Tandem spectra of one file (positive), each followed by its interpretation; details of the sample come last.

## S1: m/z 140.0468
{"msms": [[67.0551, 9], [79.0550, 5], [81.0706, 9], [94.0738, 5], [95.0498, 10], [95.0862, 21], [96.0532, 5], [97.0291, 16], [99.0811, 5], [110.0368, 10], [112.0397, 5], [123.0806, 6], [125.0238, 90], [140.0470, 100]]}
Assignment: Mass differences fit CH2O to 110.0368. Tentative formulas, best first: C3H11NO3P+ 0.51. RT = 11.1 min

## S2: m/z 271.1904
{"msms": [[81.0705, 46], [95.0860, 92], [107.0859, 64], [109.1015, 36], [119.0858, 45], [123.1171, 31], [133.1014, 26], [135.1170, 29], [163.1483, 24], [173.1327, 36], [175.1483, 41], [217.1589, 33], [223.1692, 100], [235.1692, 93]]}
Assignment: Ion C15H27O4+, likely [M+H]+ of C15H26O4; structure open. Confidence 0.90. RT = 11.1 min.
Annotated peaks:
- 81.0705 C6H9+
- 95.0860 C7H11+
- 107.0859 C8H11+
- 109.1015 C8H13+
- 119.0858 C9H11+
- 123.1171 C9H15+
- 133.1014 C10H13+
- 135.1170 C10H15+
- 163.1483 C12H19+
- 173.1327 C13H17+ (C2H10O4 lost)
- 175.1483 C13H19+ (C2H8O4 lost)
- 217.1589 C15H21O+ (3 H2O lost)
Ranked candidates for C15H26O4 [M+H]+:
- CC1CCC2C(C)(C)CC(C)(CO)C2(O)C1C(=O)O, p=0.05
- CC1(CO)C(O)CCC2(C)C1CCCC21OCCO1, p=0.05
- something else, p=0.90

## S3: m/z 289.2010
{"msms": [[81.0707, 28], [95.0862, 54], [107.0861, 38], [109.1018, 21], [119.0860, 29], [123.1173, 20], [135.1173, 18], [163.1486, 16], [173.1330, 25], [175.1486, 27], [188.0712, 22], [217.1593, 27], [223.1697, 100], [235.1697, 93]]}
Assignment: Mass differences fit 3 H2O to 235.1697. By mass alone: 173.1330 C13H17+, 123.1173 C9H15+, 109.1018 C8H13+, 107.0861 C8H11+, 95.0862 C7H11+, 81.0707 C6H9+. RT = 11.1 min

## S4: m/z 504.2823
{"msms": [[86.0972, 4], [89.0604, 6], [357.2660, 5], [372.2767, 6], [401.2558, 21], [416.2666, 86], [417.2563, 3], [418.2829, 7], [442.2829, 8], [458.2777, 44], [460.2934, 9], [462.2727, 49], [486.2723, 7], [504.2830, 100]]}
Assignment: Best ion formula, uncertain: C25H38N5O6+. This spectrum alone may not be enough to confirm it. Confidence 0.51. RT = 11.1 min.
Annotated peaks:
- 86.0972 C5H12N+
- 401.2558 C22H33N4O3+
- 416.2666 C22H34N5O3+ (C3H4O3 lost)
- 418.2829 C22H36N5O3+ (C3H2O3 lost)
- 442.2829 C24H36N5O3+ (CH2O3 lost)
- 458.2777 C24H36N5O4+ (CH2O2 lost)
- 460.2934 C24H38N5O4+ (CO2 lost)
- 462.2727 C23H36N5O5+ (C2H2O lost)
- 486.2723 C25H36N5O5+ (H2O lost)
- 504.2830 C25H38N5O6+ (precursor)
Ranked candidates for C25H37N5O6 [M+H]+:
- O=C(O)C1CCCN1C(=O)C1CCCN1C(=O)C1CCCN1C(=O)C1CCCN1C(=O)C1CCCN1, p=0.34
- something else, p=0.66

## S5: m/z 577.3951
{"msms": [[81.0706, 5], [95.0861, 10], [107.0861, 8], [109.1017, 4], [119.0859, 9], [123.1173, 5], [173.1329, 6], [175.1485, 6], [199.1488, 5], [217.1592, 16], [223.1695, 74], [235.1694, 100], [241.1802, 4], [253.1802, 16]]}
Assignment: Tentative formulas, best first: C30H57O10+ 0.69. Top candidate: [M+H]+ of C30H56O10. Assuming C30H57O10+: fragments: 253.1802 C15H25O3+, 241.1802 C14H25O3+, 235.1694 C15H23O2+, 223.1695 C14H23O2+, 217.1592 C15H21O+, 199.1488 C15H19+, 175.1485 C13H19+, 173.1329 C13H17+, 123.1173 C9H15+, 119.0859 C9H11+, 109.1017 C8H13+, 107.0861 C8H11+, 95.0861 C7H11+, 81.0706 C6H9+. RT = 11.1 min

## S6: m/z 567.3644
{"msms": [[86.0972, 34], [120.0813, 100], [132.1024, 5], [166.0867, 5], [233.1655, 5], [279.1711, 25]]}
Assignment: By mass alone: 120.0813 C8H10N+, 86.0972 C5H12N+. Commonly read as 120.0813 (phenylalanine immonium), 86.0972 (leucine or isoleucine immonium), though other structures fit. Tentative formulas, best first: C30H51N2O8+ 0.29. RT = 11.1 min

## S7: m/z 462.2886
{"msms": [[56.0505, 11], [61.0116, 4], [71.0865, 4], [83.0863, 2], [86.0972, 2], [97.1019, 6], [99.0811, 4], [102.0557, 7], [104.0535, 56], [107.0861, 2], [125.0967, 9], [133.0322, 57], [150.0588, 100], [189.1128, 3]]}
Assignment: Best ion formula, uncertain: C23H44NO6S+. Confidence 0.72. RT = 11.1 min.
Annotated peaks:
- 56.0505 C3H6N+
- 61.0116 C2H5S+
- 97.1019 C7H13+
- 102.0557 C4H8NO2+
- 104.0535 C4H10NS+
- 125.0967 C8H13O+
- 133.0322 C5H9O2S+
- 150.0588 C5H12NO2S+

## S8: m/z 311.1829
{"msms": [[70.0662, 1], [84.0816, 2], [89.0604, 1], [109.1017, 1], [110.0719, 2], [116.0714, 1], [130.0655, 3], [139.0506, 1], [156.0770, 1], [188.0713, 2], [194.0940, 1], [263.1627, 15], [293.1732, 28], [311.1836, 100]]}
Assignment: Best ion formula, uncertain: C15H28NaO5+. This spectrum alone may not be enough to confirm it. Confidence 0.63. RT = 11.1 min.
Annotated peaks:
- 89.0604 C4H9O2+
- 109.1017 C8H13+
- 263.1627 C14H24NaO3+ (CH4O2 lost)
- 293.1732 C15H26NaO4+ (H2O lost)
- 311.1836 C15H28NaO5+ (precursor)

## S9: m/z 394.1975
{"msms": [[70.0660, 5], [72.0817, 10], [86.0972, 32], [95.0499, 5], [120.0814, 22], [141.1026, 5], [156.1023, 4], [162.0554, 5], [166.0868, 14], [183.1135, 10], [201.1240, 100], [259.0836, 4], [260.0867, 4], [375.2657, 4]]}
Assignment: Tentatively Asp-Ile-Phe, CCC(C)C(NC(=O)C(N)CC(=O)O)C(=O)NC(Cc1ccccc1)C(=O)O or a related isomer (C19H27N3O6, [M+H]+). Likely class: Polypeptides. Confidence 0.53. RT = 11.1 min.
Annotated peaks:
- 70.0660 C4H8N+
- 72.0817 C4H10N+
- 86.0972 C5H12N+
- 95.0499 C6H7O+
- 120.0814 C8H10N+
- 141.1026 C7H13N2O+
- 156.1023 C8H14NO2+
- 162.0554 C9H8NO2+
- 166.0868 C9H12NO2+
- 183.1135 C9H15N2O2+
- 201.1240 C9H17N2O3+
Ranked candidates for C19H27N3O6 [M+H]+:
- Asp-Ile-Phe, CCC(C)C(NC(=O)C(N)CC(=O)O)C(=O)NC(Cc1ccccc1)C(=O)O, p=0.31
- Asp-Leu-Phe, CC(C)CC(NC(=O)C(N)CC(=O)O)C(=O)NC(Cc1ccccc1)C(=O)O, p=0.07
- something else, p=0.62

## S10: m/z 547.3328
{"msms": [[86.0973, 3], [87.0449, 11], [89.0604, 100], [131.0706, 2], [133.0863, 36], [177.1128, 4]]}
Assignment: Likely dodecaethylene glycol, OCCOCCOCCOCCOCCOCCOCCOCCOCCOCCOCCOCCO (C24H50O13, [M+H]+). Likely class: Organooxygen compounds. Confidence 0.84. RT = 11.1 min.
Annotated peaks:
- 87.0449 C4H7O2+
- 89.0604 C4H9O2+
- 133.0863 C6H13O3+
Ranked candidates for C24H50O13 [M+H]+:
- dodecaethylene glycol, OCCOCCOCCOCCOCCOCCOCCOCCOCCOCCOCCOCCO, p=0.84
- something else, p=0.16

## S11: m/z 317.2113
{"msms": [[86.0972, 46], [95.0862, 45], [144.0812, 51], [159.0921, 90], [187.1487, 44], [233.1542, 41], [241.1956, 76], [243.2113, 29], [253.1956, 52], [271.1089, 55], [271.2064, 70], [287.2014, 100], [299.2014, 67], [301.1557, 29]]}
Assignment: Mass differences fit H2O to 299.2014, CH2O to 287.2014, CH2O2 to 271.2064, CH2O2 + H2O to 253.1956. By mass alone: 95.0862 C7H11+, 86.0972 C5H12N+. Commonly read as 86.0972 (leucine or isoleucine immonium), though other structures fit. RT = 11.2 min

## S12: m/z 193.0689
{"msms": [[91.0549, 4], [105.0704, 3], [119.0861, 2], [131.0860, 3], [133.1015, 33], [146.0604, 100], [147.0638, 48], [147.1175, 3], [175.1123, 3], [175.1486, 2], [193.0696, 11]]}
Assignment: Reads as siloxane background ion. Confidence 0.95. RT = 11.2 min

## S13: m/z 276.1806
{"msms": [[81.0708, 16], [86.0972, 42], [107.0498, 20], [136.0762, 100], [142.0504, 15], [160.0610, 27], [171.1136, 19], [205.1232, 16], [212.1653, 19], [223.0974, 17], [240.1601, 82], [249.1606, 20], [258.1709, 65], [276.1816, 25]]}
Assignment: Ion C13H26NO5+, likely [M+H]+ of C13H25NO5; structure open. Confidence 0.85. RT = 11.2 min.
Annotated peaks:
- 81.0708 C6H9+
- 86.0972 C5H12N+
- 107.0498 C7H7O+
- 136.0762 C8H10NO+
- 142.0504 C6H8NO3+
- 160.0610 C6H10NO4+
- 205.1232 C13H17O2+ (H9NO3 lost)
- 212.1653 C12H22NO2+ (CH2O2 + H2O lost)
- 240.1601 C13H22NO3+ (2 H2O lost)
- 258.1709 C13H24NO4+ (H2O lost)
- 276.1816 C13H26NO5+ (precursor)

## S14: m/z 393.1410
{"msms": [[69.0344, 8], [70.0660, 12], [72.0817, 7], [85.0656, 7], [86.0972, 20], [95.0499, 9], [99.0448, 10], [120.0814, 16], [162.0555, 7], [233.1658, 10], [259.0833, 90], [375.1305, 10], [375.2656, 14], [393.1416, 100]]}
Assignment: Tentatively COc1cc2c(cc1C)nc1c(=O)[nH]c(=O)nc-1n2CC(O)C(O)C(O)CO or a related isomer (C17H20N4O7, [M+H]+). Likely class: Pteridines and derivatives. Confidence 0.50. RT = 11.2 min.
Annotated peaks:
- 69.0344 C4H5O+
- 70.0660 C4H8N+
- 72.0817 C4H10N+
- 85.0656 C5H9O+
- 86.0972 C5H12N+
- 95.0499 C6H7O+
- 99.0448 C5H7O2+
- 120.0814 C8H10N+
- 162.0555 C9H8NO2+
- 233.1658 C14H21N2O+
- 375.1305 C17H19N4O6+ (H2O lost)
- 393.1416 C17H21N4O7+ (precursor)

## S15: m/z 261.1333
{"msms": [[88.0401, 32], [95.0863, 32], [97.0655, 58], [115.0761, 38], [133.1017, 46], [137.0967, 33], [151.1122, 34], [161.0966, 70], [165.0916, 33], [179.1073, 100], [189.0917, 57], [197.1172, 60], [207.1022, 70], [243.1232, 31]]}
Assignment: Mass differences fit H2O to 243.1232, 3 H2O to 207.1022, CH2O2 + H2O to 197.1172, C6H10O4 to 115.0761. By mass alone: 137.0967 C9H13O+, 133.1017 C10H13+, 115.0761 C6H11O2+, 97.0655 C6H9O+, 95.0863 C7H11+, 88.0401 C3H6NO2+. RT = 11.2 min

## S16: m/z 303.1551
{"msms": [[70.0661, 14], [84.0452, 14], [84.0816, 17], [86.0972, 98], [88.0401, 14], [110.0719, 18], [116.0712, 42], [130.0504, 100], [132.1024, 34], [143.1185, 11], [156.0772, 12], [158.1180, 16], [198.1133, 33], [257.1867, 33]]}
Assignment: By mass alone: 156.0772 C6H10N3O2+, 132.1024 C6H14NO2+, 130.0504 C5H8NO3+, 116.0712 C5H10NO2+, 110.0719 C5H8N3+, 88.0401 C3H6NO2+, 86.0972 C5H12N+, 84.0816 C5H10N+, 84.0452 C4H6NO+, 70.0661 C4H8N+. Commonly read as 110.0719 (histidine immonium), 86.0972 (leucine or isoleucine immonium), 84.0816 (lysine or pipecolate immonium), though other structures fit. RT = 11.2 min

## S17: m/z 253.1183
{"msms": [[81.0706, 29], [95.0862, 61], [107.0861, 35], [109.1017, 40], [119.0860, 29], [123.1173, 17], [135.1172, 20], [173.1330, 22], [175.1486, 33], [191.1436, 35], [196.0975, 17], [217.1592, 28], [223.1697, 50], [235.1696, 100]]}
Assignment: By mass alone: 135.1172 C10H15+, 123.1173 C9H15+, 119.0860 C9H11+, 109.1017 C8H13+, 107.0861 C8H11+, 95.0862 C7H11+, 81.0706 C6H9+. RT = 11.2 min

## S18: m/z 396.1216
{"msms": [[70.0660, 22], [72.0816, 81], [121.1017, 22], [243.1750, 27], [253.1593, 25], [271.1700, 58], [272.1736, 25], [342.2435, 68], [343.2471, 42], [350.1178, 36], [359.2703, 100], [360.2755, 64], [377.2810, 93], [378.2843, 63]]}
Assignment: Mass differences fit CH2O2 to 350.1178. By mass alone: 121.1017 C9H13+, 72.0816 C4H10N+, 70.0660 C4H8N+. Commonly read as 70.0660 (proline immonium), though other structures fit. RT = 11.2 min

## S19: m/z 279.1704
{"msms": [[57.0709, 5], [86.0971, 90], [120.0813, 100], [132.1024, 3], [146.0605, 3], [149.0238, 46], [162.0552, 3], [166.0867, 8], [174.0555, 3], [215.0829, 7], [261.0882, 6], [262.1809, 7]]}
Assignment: Tentatively H-Ile-Phe, CCC(C)C(N)C(=O)NC(Cc1ccccc1)C(=O)O or a related isomer (C15H22N2O3, [M+H]+). Likely class: Carboxylic acids and derivatives. Confidence 0.63. RT = 11.2 min.
Annotated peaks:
- 57.0709 C4H9+
- 86.0971 C5H12N+
- 120.0813 C8H10N+
- 149.0238 C8H5O3+
- 166.0867 C9H12NO2+
Ranked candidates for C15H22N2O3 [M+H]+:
- H-Leu-Phe-OH, CC(C)CC(N)C(=O)NC(Cc1ccccc1)C(=O)O, p=0.12
- H-Phe-Leu-OH, CC(C)CC(NC(=O)C(N)Cc1ccccc1)C(=O)O, p=0.06
- H-Ile-Phe, CCC(C)C(N)C(=O)NC(Cc1ccccc1)C(=O)O, p=0.05
- Phenylalanylisoleucine, CCC(C)C(NC(=O)C(N)Cc1ccccc1)C(=O)O, p=0.03
- something else, p=0.74

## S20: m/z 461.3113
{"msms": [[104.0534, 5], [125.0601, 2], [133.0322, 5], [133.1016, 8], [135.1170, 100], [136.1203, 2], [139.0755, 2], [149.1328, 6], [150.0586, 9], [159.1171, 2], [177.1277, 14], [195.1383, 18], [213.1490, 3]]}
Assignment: Best ion formula, uncertain: C24H45O8+. Confidence 0.72. RT = 11.2 min.
Annotated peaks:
- 133.1016 C10H13+
- 135.1170 C10H15+
- 149.1328 C11H17+
- 177.1277 C12H17O+
- 195.1383 C12H19O2+

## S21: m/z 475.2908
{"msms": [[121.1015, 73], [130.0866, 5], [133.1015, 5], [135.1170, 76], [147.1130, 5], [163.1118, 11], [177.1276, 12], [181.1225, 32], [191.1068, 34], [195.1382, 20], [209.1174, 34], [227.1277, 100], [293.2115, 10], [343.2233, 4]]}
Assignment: Best ion formula, uncertain: C24H43O9+. Another ion of the same compound would help confirm this. Confidence 0.60. RT = 11.2 min.
Annotated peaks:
- 121.1015 C9H13+
- 133.1015 C10H13+
- 135.1170 C10H15+
- 163.1118 C11H15O+
- 177.1276 C12H17O+
- 181.1225 C11H17O2+
- 191.1068 C12H15O2+
- 195.1382 C12H19O2+
- 293.2115 C18H29O3+

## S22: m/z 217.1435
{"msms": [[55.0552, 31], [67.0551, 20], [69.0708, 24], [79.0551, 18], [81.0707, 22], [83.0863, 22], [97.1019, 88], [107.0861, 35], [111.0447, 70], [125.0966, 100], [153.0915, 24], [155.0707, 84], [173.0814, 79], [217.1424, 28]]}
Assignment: Tentatively 10-Methoxy-10-oxodecanoic acid, COC(=O)CCCCCCCCC(=O)O or a related isomer (C11H20O4, [M+H]+). Confidence 0.52. RT = 11.2 min.
Annotated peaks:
- 55.0552 C4H7+
- 67.0551 C5H7+
- 69.0708 C5H9+
- 79.0551 C6H7+
- 81.0707 C6H9+
- 83.0863 C6H11+
- 97.1019 C7H13+
- 107.0861 C8H11+
- 111.0447 C6H7O2+
- 125.0966 C8H13O+ (C3H8O3 lost)
- 153.0915 C9H13O2+ (C2H8O2 lost)
- 155.0707 C8H11O3+ (C3H10O lost)
- 173.0814 C8H13O4+ (C3H8 lost)
- 217.1424 C11H21O4+ (precursor)

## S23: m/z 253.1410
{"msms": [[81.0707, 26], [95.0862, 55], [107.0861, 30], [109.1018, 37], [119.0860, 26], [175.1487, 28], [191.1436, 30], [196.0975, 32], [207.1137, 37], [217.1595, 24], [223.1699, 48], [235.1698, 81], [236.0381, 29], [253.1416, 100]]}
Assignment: Best ion formula, uncertain: C12H22NaO4+. Another ion of the same compound would help confirm this. RT = 11.2 min

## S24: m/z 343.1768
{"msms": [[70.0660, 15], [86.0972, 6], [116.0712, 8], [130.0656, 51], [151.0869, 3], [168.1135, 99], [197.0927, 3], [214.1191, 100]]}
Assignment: Ion C18H23N4O3+, likely [M+H]+ of C18H22N4O3; structure open. Confidence 0.74. RT = 11.2 min.
Annotated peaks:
- 70.0660 C4H8N+
- 86.0972 C5H12N+
- 116.0712 C5H10NO2+
- 130.0656 C9H8N+
- 168.1135 C8H14N3O+
- 214.1191 C9H16N3O3+

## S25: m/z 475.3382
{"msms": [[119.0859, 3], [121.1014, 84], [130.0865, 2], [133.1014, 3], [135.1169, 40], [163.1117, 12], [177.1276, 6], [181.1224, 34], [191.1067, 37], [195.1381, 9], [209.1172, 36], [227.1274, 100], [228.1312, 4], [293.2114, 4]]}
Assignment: By mass alone: 135.1169 C10H15+, 121.1014 C9H13+. RT = 11.2 min

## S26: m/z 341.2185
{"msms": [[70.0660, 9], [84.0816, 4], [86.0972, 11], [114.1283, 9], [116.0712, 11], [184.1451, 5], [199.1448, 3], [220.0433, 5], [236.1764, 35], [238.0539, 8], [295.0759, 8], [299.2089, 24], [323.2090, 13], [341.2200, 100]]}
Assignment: Ion C16H29N4O4+, likely [M+H]+ of C16H28N4O4; structure open. Likely class: Carboxylic acids and derivatives. Confidence 0.89. RT = 11.2 min.
Annotated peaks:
- 70.0660 C4H8N+
- 84.0816 C5H10N+
- 86.0972 C5H12N+
- 114.1283 C7H16N+
- 116.0712 C5H10NO2+
- 184.1451 C9H18N3O+
- 199.1448 C10H19N2O2+
- 236.1764 C13H22N3O+
- 299.2089 C14H27N4O3+ (C2H2O lost)
- 323.2090 C16H27N4O3+ (H2O lost)
- 341.2200 C16H29N4O4+ (precursor)

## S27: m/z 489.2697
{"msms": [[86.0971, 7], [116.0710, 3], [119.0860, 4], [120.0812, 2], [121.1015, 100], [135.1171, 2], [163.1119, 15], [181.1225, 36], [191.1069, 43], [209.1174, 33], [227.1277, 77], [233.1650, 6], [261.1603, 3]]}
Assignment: Best ion formula, uncertain: C24H41O10+. Confidence 0.83. RT = 11.2 min.
Annotated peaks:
- 121.1015 C9H13+
- 163.1119 C11H15O+
- 181.1225 C11H17O2+
- 191.1069 C12H15O2+
- 209.1174 C12H17O3+

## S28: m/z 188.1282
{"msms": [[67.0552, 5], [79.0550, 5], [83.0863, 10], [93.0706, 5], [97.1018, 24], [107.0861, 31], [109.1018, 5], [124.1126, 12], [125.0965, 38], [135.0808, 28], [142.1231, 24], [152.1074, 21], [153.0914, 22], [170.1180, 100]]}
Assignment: [M+H]+ of C9H17NO3; best candidate, uncertain: 9-amino-9-oxononanoic acid, NC(=O)CCCCCCCC(=O)O. Likely class: Fatty Acyls. Confidence 0.53. RT = 11.2 min.
Annotated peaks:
- 67.0552 C5H7+
- 79.0550 C6H7+
- 83.0863 C6H11+
- 93.0706 C7H9+ (C2H9NO3 lost)
- 97.1018 C7H13+ (C2H5NO3 lost)
- 107.0861 C8H11+ (CH7NO3 lost)
- 109.1018 C8H13+ (CH5NO3 lost)
- 124.1126 C8H14N+ (CH2O2 + H2O lost)
- 125.0965 C8H13O+ (CH5NO2 lost)
- 135.0808 C9H11O+ (2 H2O + NH3 lost)
- 142.1231 C8H16NO+ (CH2O2 lost)
- 152.1074 C9H14NO+ (2 H2O lost)
- 153.0914 C9H13O2+ (H2O + NH3 lost)
- 170.1180 C9H16NO2+ (H2O lost)
Ranked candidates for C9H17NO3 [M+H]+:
- 9-amino-9-oxononanoic acid, NC(=O)CCCCCCCC(=O)O, p=0.53
- 8-amino-7-oxononanoic acid, CC(N)C(=O)CCCCCC(=O)O, p=0.07
- 8-amino-2-methyl-8-oxooctanoic acid, CC(CCCCCC(N)=O)C(=O)O, p=0.05
- something else, p=0.35

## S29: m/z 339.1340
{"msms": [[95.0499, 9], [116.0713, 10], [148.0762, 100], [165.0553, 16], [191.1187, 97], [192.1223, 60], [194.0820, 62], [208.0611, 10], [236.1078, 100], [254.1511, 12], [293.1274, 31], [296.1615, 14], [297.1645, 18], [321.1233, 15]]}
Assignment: Ion C19H19N2O4+, likely [M+H]+ of C19H18N2O4; structure open. Confidence 0.80. RT = 11.2 min.
Annotated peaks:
- 95.0499 C6H7O+
- 116.0713 C5H10NO2+
- 148.0762 C9H10NO+
- 165.0553 C9H9O3+
- 191.1187 C11H15N2O+
- 194.0820 C10H12NO3+
- 208.0611 C10H10NO4+
- 236.1078 C16H14NO+
Ranked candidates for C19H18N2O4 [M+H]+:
- O=C(CNC(Cc1ccc(O)cc1)C(=O)O)c1c[nH]c2ccccc12 (in silico), p=0.11
- something else, p=0.89

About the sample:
Organism or sample type: Mus musculus
Acquired on: Q-Exactive
Study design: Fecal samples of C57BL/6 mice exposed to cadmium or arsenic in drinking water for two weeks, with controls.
Strain: C57BL/6
Material: feces
Method: nanoLC Q-Exactive positive DDA
Medium: drinking water
Time: 2 weeks exposure
Title: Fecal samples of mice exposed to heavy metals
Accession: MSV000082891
